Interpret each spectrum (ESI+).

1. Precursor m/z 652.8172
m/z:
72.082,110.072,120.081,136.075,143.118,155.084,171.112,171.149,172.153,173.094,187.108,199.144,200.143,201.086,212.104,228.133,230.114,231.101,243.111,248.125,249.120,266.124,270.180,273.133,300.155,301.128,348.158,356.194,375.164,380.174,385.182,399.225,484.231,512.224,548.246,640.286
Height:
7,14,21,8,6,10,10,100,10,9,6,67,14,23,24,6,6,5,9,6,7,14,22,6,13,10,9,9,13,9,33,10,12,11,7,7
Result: Small ions: 171.149 C9H19N2O+, 171.112 C8H15N2O2+, 143.118 C7H15N2O+, 136.075 C8H10NO+. Retention 3.1 min.

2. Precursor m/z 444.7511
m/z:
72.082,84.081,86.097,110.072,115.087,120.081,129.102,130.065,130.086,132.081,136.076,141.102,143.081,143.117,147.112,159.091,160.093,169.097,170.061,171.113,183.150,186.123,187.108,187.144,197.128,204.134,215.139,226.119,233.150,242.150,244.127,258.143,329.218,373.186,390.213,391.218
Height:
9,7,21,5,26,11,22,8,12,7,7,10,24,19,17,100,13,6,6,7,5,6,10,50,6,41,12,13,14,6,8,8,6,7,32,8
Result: Small ions: 171.113 C8H15N2O2+, 169.097 C8H13N2O2+, 159.091 C10H11N2+, 143.117 C7H15N2O+, 143.081 C6H11N2O2+, 141.102 C7H13N2O+, 136.076 C8H10NO+, 130.086 C6H12NO2+, 130.065 C9H8N+, 115.087 C5H11N2O+. Retention 3.2 min.

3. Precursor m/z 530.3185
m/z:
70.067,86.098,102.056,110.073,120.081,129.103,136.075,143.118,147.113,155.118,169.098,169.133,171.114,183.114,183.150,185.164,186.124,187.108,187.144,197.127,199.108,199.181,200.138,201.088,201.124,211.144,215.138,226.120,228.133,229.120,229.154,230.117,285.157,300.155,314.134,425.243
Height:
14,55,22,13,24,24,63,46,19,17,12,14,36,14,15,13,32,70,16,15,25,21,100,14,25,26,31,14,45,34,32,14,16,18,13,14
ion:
-,-,-,-,-,-,C8H10NO+,C7H15N2O+,C6H15N2O2+,C8H15N2O+,-,C9H17N2O+,-,-,-,C10H21N2O+,C8H16N3O2+,C8H15N2O3+,C9H19N2O2+,C10H17N2O2+,C9H15N2O3+,C11H23N2O+,C9H18N3O2+,C8H13N2O4+,-,C11H19N2O2+,C10H19N2O3+,-,-,C13H15N3O+•,C11H21N2O3+,C14H16NO2+,C14H23NO5+•,C13H22N3O5+,C13H20N3O6+,-
Result: C24H44N5O8+; most likely C24H43N5O8 as [M+H]+. No structure assigned. Likely class: Polypeptides. This scan alone may not settle the call. Estimated probability 0.88. Retention 3.1 min.

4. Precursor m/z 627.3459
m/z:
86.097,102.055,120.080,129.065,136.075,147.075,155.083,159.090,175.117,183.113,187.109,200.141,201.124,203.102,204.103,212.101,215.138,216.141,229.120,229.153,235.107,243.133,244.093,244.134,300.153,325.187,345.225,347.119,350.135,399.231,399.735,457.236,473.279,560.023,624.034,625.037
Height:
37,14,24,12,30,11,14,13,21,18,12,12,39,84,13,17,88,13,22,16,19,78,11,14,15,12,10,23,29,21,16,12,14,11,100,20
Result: Small ions: 136.075 C8H10NO+, 129.065 C5H9N2O2+, 102.055 C4H8NO2+. Retention 3.3 min.

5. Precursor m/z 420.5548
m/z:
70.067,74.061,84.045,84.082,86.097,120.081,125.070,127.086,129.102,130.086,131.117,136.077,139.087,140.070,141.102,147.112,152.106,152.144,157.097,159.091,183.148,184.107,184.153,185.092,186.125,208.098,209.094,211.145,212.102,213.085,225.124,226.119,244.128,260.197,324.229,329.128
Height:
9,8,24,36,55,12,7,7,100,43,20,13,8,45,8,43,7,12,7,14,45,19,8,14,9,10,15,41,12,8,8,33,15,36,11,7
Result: Small ions: 157.097 C7H13N2O2+, 152.144 C10H18N+, 147.112 C6H15N2O2+, 141.102 C7H13N2O+, 140.070 C7H10NO2+, 139.087 C7H11N2O+, 130.086 C6H12NO2+, 127.086 C6H11N2O+, 125.070 C6H9N2O+, 84.045 C4H6NO+. Retention 3.2 min.

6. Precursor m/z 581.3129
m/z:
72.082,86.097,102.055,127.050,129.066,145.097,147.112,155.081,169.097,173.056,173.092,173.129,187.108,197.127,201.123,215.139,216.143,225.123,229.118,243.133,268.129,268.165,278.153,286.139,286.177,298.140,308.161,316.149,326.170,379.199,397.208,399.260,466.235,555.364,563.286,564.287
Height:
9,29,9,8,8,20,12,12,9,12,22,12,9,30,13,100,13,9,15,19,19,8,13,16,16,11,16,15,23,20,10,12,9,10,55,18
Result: Small ions: 173.129 C8H17N2O2+, 173.092 C7H13N2O3+, 169.097 C8H13N2O2+, 155.081 C7H11N2O2+, 147.112 C6H15N2O2+, 145.097 C6H13N2O2+, 129.066 C5H9N2O2+, 127.050 C5H7N2O2+, 102.055 C4H8NO2+. Retention 3.2 min.

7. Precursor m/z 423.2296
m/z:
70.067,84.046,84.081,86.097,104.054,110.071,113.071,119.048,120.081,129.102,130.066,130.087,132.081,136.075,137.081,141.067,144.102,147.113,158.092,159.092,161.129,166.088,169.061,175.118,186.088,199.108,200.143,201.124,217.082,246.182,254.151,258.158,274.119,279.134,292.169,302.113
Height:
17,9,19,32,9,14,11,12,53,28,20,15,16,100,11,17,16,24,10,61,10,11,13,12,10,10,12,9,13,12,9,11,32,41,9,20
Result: Small ions: 158.092 C6H12N3O2+, 147.113 C6H15N2O2+, 144.102 C7H14NO2+, 136.075 C8H10NO+, 132.081 C9H10N+, 119.048 C8H7O+, 113.071 C5H9N2O+, 110.071 C5H8N3+, 86.097 C5H12N+, 84.081 C5H10N+. Retention 3.2 min.

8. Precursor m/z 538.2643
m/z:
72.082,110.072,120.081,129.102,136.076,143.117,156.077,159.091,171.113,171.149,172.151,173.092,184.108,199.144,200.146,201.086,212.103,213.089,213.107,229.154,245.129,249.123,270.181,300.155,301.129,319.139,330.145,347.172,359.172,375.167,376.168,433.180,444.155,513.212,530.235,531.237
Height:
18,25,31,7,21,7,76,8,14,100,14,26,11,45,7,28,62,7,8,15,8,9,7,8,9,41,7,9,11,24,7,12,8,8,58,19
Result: Small ions: 171.149 C9H19N2O+, 156.077 C6H10N3O2+, 143.117 C7H15N2O+. Retention 3.2 min.

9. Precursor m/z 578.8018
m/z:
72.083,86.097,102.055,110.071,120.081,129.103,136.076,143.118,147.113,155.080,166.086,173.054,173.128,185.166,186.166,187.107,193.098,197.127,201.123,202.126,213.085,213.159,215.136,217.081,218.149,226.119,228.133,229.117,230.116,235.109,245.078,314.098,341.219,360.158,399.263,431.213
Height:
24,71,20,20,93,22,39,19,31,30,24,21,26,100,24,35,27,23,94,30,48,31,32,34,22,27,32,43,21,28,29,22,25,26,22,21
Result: Small ions: 173.128 C8H17N2O2+, 166.086 C9H12NO2+, 147.113 C6H15N2O2+, 110.071 C5H8N3+, 102.055 C4H8NO2+. Retention 3.2 min.

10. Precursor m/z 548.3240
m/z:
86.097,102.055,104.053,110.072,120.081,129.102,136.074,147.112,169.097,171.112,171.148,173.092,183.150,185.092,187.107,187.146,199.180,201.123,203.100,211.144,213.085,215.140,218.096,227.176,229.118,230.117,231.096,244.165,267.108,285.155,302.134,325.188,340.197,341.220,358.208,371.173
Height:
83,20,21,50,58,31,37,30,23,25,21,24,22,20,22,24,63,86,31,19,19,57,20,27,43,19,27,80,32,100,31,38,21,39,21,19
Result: Ion formula probably C27H50NO8S+. This spectrum alone may not be enough to confirm it. Retention 3.2 min.

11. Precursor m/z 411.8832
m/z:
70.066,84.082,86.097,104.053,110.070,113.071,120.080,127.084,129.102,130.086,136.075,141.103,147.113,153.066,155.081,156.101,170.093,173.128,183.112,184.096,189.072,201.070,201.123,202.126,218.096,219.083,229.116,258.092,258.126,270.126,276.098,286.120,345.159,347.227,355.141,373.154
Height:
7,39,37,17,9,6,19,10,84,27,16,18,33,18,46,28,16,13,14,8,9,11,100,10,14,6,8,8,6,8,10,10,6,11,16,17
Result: Small ions: 173.128 C8H17N2O2+, 155.081 C7H11N2O2+, 153.066 C7H9N2O2+, 147.113 C6H15N2O2+, 130.086 C6H12NO2+, 113.071 C5H9N2O+. Retention 3.2 min.

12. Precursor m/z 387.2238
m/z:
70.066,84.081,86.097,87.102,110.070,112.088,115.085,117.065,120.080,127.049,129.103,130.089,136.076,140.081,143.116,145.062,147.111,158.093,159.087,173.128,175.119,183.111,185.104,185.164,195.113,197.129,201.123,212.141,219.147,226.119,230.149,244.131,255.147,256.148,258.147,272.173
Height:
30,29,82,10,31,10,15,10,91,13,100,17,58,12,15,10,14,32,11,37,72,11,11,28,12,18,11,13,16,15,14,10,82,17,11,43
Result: Small ions: 173.128 C8H17N2O2+, 140.081 C6H10N3O+, 84.081 C5H10N+. Retention 3.3 min.

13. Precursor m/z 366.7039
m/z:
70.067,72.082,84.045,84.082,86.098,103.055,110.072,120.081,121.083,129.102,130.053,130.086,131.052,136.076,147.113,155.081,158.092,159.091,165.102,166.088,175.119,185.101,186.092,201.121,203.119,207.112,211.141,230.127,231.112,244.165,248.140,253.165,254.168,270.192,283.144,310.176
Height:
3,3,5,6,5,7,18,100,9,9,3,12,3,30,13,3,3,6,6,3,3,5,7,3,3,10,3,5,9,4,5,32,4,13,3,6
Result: Small ions: 165.102 C9H13N2O+, 159.091 C10H11N2+, 147.113 C6H15N2O2+, 136.076 C8H10NO+, 130.086 C6H12NO2+. Retention 3.2 min.

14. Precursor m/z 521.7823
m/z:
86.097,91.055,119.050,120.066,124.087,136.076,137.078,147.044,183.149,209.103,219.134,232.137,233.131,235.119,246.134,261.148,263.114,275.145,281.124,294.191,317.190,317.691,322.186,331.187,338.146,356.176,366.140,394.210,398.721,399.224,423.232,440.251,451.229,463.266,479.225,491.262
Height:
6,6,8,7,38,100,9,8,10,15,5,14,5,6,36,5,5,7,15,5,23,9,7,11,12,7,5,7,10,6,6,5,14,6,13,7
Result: Small ions: 136.076 C8H10NO+, 124.087 C6H10N3+. Retention 3.2 min.

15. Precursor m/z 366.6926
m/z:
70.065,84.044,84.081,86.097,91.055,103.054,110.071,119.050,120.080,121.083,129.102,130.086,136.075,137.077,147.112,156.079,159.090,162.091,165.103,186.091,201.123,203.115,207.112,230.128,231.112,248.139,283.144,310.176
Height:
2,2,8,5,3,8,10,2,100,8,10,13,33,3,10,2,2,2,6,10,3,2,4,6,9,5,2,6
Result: Small ions: 147.112 C6H15N2O2+, 136.075 C8H10NO+, 130.086 C6H12NO2+, 110.071 C5H8N3+, 103.054 C8H7+, 86.097 C5H12N+. Retention 3.2 min.

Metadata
Source: Mus musculus
Mass spectrometer: impact
Study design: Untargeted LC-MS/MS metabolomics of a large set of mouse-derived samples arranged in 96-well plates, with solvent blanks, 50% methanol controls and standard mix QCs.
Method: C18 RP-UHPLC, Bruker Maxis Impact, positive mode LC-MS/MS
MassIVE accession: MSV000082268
